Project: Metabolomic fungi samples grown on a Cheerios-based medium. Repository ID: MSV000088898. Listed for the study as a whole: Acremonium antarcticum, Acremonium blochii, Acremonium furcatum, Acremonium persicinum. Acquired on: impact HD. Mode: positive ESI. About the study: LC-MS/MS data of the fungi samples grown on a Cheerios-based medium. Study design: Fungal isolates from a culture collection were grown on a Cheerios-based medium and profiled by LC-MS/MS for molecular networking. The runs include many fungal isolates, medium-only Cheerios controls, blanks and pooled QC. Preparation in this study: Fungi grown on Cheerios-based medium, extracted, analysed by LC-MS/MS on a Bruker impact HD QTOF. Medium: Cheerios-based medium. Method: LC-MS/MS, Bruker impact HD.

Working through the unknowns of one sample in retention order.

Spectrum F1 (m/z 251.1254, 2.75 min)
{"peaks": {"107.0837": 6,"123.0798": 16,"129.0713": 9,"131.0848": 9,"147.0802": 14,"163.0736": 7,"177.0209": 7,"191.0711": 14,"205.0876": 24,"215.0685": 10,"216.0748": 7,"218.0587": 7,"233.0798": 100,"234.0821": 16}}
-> Ion formula probably C14H19O4+. A better scan would help confirm this. Much of the strong signal is not assigned to this ion.

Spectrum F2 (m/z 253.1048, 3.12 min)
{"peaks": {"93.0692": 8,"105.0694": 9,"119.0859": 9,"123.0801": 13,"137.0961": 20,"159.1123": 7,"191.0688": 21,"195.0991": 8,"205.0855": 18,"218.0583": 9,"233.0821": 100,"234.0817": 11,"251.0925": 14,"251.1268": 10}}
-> Ion formula probably C13H17O5+. A better scan would help confirm this.

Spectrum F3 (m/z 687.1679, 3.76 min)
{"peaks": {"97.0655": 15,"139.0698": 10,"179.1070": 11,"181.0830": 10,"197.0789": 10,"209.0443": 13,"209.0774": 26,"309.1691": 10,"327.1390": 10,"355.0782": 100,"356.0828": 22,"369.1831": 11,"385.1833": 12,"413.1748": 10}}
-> The ion is C34H32NaO14+. A better scan would help confirm this. Estimated probability 0.95.
Peak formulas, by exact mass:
  97.0655 = C6H9O+
  179.1070 = C11H15O2+
  209.0443 = C10H9O5+

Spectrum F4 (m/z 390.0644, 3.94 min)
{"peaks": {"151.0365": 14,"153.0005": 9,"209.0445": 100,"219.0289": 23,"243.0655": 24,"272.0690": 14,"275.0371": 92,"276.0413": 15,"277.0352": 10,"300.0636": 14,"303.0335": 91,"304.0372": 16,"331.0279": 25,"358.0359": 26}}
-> C18H16NO7S+; most likely C18H15NO7S as [M+H]+. No structure assigned. Estimated probability 0.77.
Peak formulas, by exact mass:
  153.0005 = C7H5O2S+
  209.0445 = C10H9O5+ loss of C8H7NO2S
  219.0289 = C11H7O5+ loss of C7H9NO2S
  243.0655 = C14H11O4+ loss of C4H5NO3S
  275.0371 = C14H11O4S+ loss of C4H5NO3
  303.0335 = C15H11O5S+ loss of C3H5NO2
  331.0279 = C16H11O6S+ loss of C2H5NO
  358.0359 = C17H12NO6S+ loss of CH4O

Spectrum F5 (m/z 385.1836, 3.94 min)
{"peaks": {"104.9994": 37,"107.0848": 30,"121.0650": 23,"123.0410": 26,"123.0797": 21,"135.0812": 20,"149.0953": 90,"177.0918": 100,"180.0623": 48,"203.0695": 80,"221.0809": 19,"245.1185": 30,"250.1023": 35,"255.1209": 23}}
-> Low-mass fragments fit 135.0812 C9H11O+.

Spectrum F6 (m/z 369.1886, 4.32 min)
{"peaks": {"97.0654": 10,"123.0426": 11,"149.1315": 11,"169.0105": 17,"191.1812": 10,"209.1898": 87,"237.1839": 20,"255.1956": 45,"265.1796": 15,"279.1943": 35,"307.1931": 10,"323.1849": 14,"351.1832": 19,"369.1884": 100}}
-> Tentatively 3-Hydroxytetradecane-1,3,4-tricarboxylate, CCCCCCCCCCC(C(=O)O)C(O)(CCC(=O)O)C(=O)O or a related isomer (C17H30O7, [M+Na]+). Estimated probability 0.57.
Possible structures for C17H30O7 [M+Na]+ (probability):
  3-Hydroxytetradecane-1,3,4-tricarboxylate, CCCCCCCCCCC(C(=O)O)C(O)(CCC(=O)O)C(=O)O, p=36%
  2-hydroxytetradecane-1,2,3-tricarboxylic acid, CCCCCCCCCCCC(C(=O)O)C(O)(CC(=O)O)C(=O)O, p=12%
  other, p=52%
Peak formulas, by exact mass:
  97.0654 = C6H9O+
  149.1315 = C11H17+
  169.0105 = C5H6NaO5+
  209.1898 = C14H25O+ loss of C3H5NaO6
  255.1956 = C15H27O3+ loss of C2H3NaO4
  265.1796 = C16H25O3+ loss of CH5NaO4
  323.1849 = C16H28NaO5+ loss of CH2O2
  369.1884 = precursor

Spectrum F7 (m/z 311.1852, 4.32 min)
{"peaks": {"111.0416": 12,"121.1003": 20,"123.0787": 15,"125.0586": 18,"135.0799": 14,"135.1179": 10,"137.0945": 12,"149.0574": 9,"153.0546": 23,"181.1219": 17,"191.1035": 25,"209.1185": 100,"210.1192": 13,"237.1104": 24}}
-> Ion formula probably C17H27O5+. Estimated probability 0.51.
Peak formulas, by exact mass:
  121.1003 = C9H13+ loss of C8H14O5
  125.0586 = C7H9O2+ loss of C10H18O3
  135.0799 = C9H11O+ loss of C8H16O4
  135.1179 = C10H15+ loss of C7H12O5
  153.0546 = C8H9O3+ loss of C9H18O2
  181.1219 = C11H17O2+ loss of C6H10O3
  209.1185 = C12H17O3+ loss of C5H10O2

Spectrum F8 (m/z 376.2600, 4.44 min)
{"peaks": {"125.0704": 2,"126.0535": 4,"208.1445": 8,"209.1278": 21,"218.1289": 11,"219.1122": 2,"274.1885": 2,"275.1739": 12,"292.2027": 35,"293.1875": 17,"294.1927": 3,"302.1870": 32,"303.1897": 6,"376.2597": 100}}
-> Likely CC(C)(C)C(=O)Nc1cc(NC(=O)C(C)(C)C)cc(NC(=O)C(C)(C)C)c1 (C21H33N3O3, [M+H]+). Estimated probability 0.71.
Possible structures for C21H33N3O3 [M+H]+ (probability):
  CC(C)(C)C(=O)Nc1cc(NC(=O)C(C)(C)C)cc(NC(=O)C(C)(C)C)c1, p=71%
  other, p=29%
Peak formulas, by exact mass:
  125.0704 = C6H9N2O+
  126.0535 = C6H8NO2+
  208.1445 = C11H18N3O+ loss of C10H16O2
  209.1278 = C11H17N2O2+ loss of C10H17NO
  218.1289 = C12H16N3O+ loss of C9H18O2
  219.1122 = C12H15N2O2+ loss of C9H19NO
  275.1739 = C16H23N2O2+ (piece *c1cc(NC(=O)C(C)(C)C)cc(NC(=O)C(C)(C)C)c1)
  292.2027 = C16H26N3O2+ (piece *Nc1cc(NC(=O)C(C)(C)C)cc(NC(=O)C(C)(C)C)c1)
  302.1870 = C17H24N3O2+ loss of C4H10O
  376.2597 = precursor

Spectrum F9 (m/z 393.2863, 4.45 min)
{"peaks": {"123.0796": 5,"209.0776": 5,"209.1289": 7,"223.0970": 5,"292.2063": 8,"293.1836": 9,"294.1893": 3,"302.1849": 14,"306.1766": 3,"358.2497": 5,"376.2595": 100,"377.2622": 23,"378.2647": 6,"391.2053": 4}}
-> Tentatively CC(C)(C)C(=O)Nc1cc(NC(=O)C(C)(C)C)cc(NC(=O)C(C)(C)C)c1 (C21H33N3O3, [M+NH4]+). Estimated probability 0.65.
Possible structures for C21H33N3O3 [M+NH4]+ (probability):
  CC(C)(C)C(=O)Nc1cc(NC(=O)C(C)(C)C)cc(NC(=O)C(C)(C)C)c1, p=65%
  N-[3,5-bis(2-methylbutanoylamino)phenyl]-2-methylbutanamide, CCC(C)C(=O)Nc1cc(NC(=O)C(C)CC)cc(NC(=O)C(C)CC)c1, p=5%
  other, p=30%
Peak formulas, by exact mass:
  123.0796 = C8H11O+
  209.1289 = C11H17N2O2+ loss of C10H20N2O
  293.1836 = C16H25N2O3+ loss of C5H12N2
  358.2497 = C21H32N3O2+ loss of H2O + NH3
  376.2595 = C21H34N3O3+ loss of NH3

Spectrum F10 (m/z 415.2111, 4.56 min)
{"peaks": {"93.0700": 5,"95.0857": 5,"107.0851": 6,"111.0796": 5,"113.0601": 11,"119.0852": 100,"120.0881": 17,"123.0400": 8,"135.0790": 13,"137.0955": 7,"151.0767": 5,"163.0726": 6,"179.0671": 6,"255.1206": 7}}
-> C24H31O6+; most likely C24H30O6 as [M+H]+. No structure assigned. A better scan would help confirm this. Estimated probability 0.72.
Possible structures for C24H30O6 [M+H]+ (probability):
  Austinoneol, C=C1C2(C)CC3=C(C)C4(C=CC(=O)OC4(C)C)CCC3(C)C1(C(=O)OC)C(=O)C2O, p=12%
  CCc1ccc(C2OC3COC(c4ccc(CC)cc4)OC3C(C(O)CO)O2)cc1, p=6%
  Dimethyldibenzylidene sorbitol, Cc1ccc(C2OC3COC(c4ccc(C)c(C)c4)OC3C(C(O)CO)O2)cc1C, p=5%
  other, p=77%
Peak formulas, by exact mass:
  93.0700 = C7H9+
  95.0857 = C7H11+
  107.0851 = C8H11+
  111.0796 = C7H11O+
  113.0601 = C6H9O2+
  119.0852 = C9H11+
  135.0790 = C9H11O+
  137.0955 = C9H13O+

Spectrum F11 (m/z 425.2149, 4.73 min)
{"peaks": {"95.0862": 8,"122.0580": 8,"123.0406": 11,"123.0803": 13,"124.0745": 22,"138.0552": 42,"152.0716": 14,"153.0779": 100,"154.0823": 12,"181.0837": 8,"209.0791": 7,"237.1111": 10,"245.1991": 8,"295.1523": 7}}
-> Ion formula probably C20H34NaO8+. The call may need more than this one scan. Much of the strong signal is not assigned to this ion.

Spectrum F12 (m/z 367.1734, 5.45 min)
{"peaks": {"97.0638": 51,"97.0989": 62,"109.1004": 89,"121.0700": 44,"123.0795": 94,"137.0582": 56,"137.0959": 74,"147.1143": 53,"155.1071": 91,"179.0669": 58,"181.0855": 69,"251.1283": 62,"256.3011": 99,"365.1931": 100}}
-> Ion formula probably C17H28NaO7+. The call may need more than this one scan. Estimated probability 0.69.
Peak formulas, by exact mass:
  97.0638 = C6H9O+
  109.1004 = C8H13+
  123.0795 = C8H11O+
  137.0959 = C9H13O+
  155.1071 = C9H15O2+
  179.0669 = C8H12NaO3+ loss of C9H16O4
  251.1283 = C14H19O4+ loss of C3H9NaO3

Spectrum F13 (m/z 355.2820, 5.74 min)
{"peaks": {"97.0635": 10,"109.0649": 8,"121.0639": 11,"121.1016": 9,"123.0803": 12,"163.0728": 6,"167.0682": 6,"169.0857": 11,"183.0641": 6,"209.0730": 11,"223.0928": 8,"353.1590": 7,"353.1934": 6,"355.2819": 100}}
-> The ion is C21H39O4+. A better scan would help confirm this.

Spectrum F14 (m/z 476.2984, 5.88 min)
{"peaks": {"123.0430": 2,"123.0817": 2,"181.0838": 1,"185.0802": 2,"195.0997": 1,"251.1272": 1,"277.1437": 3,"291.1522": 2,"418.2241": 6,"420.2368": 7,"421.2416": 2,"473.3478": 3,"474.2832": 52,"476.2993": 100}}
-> Ion formula probably C25H43NNaO6+. A better scan would help confirm this.

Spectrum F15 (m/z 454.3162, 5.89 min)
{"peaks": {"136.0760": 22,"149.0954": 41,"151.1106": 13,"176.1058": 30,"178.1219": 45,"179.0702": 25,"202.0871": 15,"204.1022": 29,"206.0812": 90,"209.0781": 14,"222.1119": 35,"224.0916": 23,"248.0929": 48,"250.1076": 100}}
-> Ion formula probably C25H44NO6+. Another ion of the same compound would help confirm this. Estimated probability 0.67.
Peak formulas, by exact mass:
  136.0760 = C8H10NO+
  149.0954 = C10H13O+
  151.1106 = C10H15O+
  176.1058 = C11H14NO+
  178.1219 = C11H16NO+
  179.0702 = C10H11O3+
  202.0871 = C12H12NO2+
  204.1022 = C12H14NO2+
  206.0812 = C11H12NO3+
  222.1119 = C12H16NO3+
  224.0916 = C11H14NO4+
  248.0929 = C13H14NO4+

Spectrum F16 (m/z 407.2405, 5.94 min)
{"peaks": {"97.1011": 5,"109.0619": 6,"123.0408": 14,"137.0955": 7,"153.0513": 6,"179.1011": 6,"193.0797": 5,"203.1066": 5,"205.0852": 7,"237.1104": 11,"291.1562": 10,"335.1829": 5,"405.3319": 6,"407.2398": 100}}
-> Ion formula probably C21H36NaO6+. A better scan would help confirm this. Estimated probability 0.78.
Peak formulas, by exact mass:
  97.1011 = C7H13+
  109.0619 = C5H10NaO+
  137.0955 = C9H13O+
  153.0513 = C6H10NaO3+
  203.1066 = C13H15O2+
  205.0852 = C12H13O3+
  291.1562 = C15H24NaO4+ loss of C6H12O2
  407.2398 = precursor

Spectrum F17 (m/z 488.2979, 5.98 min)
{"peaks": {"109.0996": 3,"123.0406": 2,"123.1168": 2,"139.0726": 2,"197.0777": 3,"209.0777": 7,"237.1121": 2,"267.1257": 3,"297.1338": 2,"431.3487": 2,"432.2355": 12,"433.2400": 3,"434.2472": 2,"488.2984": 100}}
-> Ion formula probably C26H43NNaO6+. Estimated probability 0.80.
Peak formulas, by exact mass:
  123.1168 = C9H15+
  139.0726 = C6H12NaO2+
  297.1338 = C15H21O6+ loss of C11H22NNa
  432.2355 = C22H35NNaO6+ loss of C4H8
  434.2472 = C22H37NNaO6+ loss of C4H6
  488.2984 = precursor

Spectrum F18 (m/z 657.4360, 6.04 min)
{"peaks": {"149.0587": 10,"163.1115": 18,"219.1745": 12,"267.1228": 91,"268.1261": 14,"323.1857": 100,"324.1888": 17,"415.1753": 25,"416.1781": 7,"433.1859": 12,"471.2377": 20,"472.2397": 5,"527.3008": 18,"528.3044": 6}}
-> Tentatively CC(C)(C)c1cc(CCC(=O)OCC(CO)(CO)COC(=O)CCc2cc(C(C)(C)C)c(O)c(C(C)(C)C)c2)cc(C(C)(C)C)c1O (C39H60O8, [M+H]+). Estimated probability 0.65.
Possible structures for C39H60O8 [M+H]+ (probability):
  CC(C)(C)c1cc(CCC(=O)OCC(CO)(CO)COC(=O)CCc2cc(C(C)(C)C)c(O)c(C(C)(C)C)c2)cc(C(C)(C)C)c1O, p=65%
  CC(C)(C)c1cc(CCC(=O)OCC(C)(COC(=O)CCc2cc(C(C)(C)C)c(O)c(C(C)(C)C)c2)C(O)O)cc(C(C)(C)C)c1O, p=7%
  other, p=28%
Peak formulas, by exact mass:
  149.0587 = C9H9O2+
  163.1115 = C11H15O+
  219.1745 = C15H23O+
  267.1228 = C14H19O5+
  323.1857 = C18H27O5+
  415.1753 = C23H27O7+
  433.1859 = C23H29O8+
  471.2377 = C27H35O7+ loss of C12H26O
  527.3008 = C31H43O7+ loss of C8H18O

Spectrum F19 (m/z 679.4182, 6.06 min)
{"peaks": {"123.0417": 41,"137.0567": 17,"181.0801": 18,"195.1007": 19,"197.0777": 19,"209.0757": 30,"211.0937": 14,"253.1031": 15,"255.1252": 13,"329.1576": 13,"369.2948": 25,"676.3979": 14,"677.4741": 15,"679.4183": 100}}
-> Ion formula probably C39H60NaO8+. Another ion of the same compound would help confirm this. Estimated probability 0.68.
Peak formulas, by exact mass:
  211.0937 = C9H16NaO4+
  253.1031 = C11H18NaO5+
  369.2948 = C20H42NaO4+
  679.4183 = precursor

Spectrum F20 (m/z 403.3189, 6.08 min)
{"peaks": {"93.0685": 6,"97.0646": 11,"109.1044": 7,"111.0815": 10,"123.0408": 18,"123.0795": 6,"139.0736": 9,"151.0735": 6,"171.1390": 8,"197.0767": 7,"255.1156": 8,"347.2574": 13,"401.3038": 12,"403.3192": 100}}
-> Neutral losses: C4H8 to 347.2574. Low-mass fragments fit 171.1390 C10H19O2+, 111.0815 C7H11O+. Formula candidates: C24H44NaO3+ 0.11.

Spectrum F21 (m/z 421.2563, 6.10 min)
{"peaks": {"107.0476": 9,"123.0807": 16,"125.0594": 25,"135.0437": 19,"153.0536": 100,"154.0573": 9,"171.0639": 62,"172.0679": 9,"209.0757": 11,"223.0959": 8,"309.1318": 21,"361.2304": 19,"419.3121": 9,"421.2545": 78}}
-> Ion formula probably C22H38NaO6+. Estimated probability 0.66.
Peak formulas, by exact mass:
  107.0476 = C5H8NaO+
  123.0807 = C8H11O+
  125.0594 = C7H9O2+
  135.0437 = C8H7O2+
  153.0536 = C8H9O3+
  223.0959 = C12H15O4+ loss of C10H23NaO2
  309.1318 = C14H22NaO6+ loss of C8H16
  421.2545 = precursor

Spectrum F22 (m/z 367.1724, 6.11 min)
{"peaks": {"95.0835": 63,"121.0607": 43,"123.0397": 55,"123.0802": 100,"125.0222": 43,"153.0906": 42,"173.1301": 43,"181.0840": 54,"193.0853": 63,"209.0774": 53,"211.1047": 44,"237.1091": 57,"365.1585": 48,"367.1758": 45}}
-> Ion formula probably C19H23N6S+. A better scan would help confirm this. Much of the strong signal is not assigned to this ion.

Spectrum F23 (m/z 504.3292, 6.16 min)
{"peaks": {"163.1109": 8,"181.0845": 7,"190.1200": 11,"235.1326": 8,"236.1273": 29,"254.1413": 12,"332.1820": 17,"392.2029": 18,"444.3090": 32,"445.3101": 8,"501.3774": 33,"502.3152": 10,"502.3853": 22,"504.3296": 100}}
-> Ion formula probably C27H47NNaO6+. Estimated probability 0.54.
Peak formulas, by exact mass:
  163.1109 = C11H15O+
  190.1200 = C10H17NNaO+
  235.1326 = C14H19O3+
  332.1820 = C17H27NNaO4+ loss of C10H20O2
  392.2029 = C19H31NNaO6+ loss of C8H16
  444.3090 = C25H43NNaO4+ loss of C2H4O2
  504.3296 = precursor

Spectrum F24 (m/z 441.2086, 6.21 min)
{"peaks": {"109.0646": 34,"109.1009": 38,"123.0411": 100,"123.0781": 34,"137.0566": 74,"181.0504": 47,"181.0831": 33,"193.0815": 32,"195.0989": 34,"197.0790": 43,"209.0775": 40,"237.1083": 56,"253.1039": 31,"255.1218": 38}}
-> C20H34NaO9+; most likely C20H34O9 as [M+Na]+. No structure assigned. A better scan would help confirm this. Estimated probability 0.81.
Peak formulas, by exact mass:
  109.0646 = C7H9O+
  109.1009 = C8H13+
  123.0781 = C6H12NaO+
  181.0504 = C9H9O4+
  253.1039 = C11H18NaO5+ loss of C9H16O4

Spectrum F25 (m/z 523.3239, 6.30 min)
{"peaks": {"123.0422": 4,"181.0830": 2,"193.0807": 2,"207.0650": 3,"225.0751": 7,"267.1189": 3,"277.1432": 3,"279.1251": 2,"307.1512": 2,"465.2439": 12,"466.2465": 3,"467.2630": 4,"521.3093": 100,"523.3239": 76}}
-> Formula candidates: C24H47N2O10+ 0.13.

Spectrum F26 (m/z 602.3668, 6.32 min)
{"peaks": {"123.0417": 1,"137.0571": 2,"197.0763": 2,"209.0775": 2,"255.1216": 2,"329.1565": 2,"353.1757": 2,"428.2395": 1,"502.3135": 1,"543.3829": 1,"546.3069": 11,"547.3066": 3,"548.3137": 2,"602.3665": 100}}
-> Neutral losses: C4H8 to 546.3069.

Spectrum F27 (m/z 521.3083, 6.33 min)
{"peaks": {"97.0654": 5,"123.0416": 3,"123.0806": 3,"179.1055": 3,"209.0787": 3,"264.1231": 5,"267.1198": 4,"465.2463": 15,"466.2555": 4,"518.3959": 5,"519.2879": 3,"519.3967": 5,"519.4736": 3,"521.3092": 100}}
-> C27H46NaO8+; most likely C27H46O8 as [M+Na]+. No structure assigned. A better scan would help confirm this. Estimated probability 0.80.
Peak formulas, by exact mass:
  97.0654 = C6H9O+
  123.0806 = C8H11O+
  267.1198 = C12H20NaO5+
  465.2463 = C23H38NaO8+ loss of C4H8
  521.3092 = precursor

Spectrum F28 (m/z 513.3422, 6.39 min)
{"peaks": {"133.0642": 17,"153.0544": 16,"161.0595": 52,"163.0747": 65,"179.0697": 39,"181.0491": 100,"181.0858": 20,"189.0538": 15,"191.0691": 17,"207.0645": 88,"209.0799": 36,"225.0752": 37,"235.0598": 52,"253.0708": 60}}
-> C28H49O8+; most likely C28H48O8 as [M+H]+. No structure assigned. Estimated probability 0.85.
Peak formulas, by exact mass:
  133.0642 = C9H9O+
  153.0544 = C8H9O3+
  161.0595 = C10H9O2+
  163.0747 = C10H11O2+
  179.0697 = C10H11O3+
  181.0491 = C9H9O4+
  189.0538 = C11H9O3+
  191.0691 = C11H11O3+
  207.0645 = C11H11O4+
  225.0752 = C11H13O5+
  235.0598 = C12H11O5+
  253.0708 = C12H13O6+

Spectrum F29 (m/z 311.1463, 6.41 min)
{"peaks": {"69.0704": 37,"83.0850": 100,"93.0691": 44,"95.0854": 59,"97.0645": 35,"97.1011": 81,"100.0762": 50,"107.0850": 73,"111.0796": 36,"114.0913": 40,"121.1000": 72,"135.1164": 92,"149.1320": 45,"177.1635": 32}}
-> Ion formula probably C14H24NaO6+. The call may need more than this one scan. Estimated probability 0.61.
Peak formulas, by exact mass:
  69.0704 = C5H9+
  83.0850 = C6H11+
  93.0691 = C7H9+
  95.0854 = C7H11+
  97.0645 = C6H9O+
  97.1011 = C7H13+
  107.0850 = C8H11+
  111.0796 = C7H11O+
  135.1164 = C10H15+ loss of C4H9NaO6
  149.1320 = C11H17+ loss of C3H7NaO6
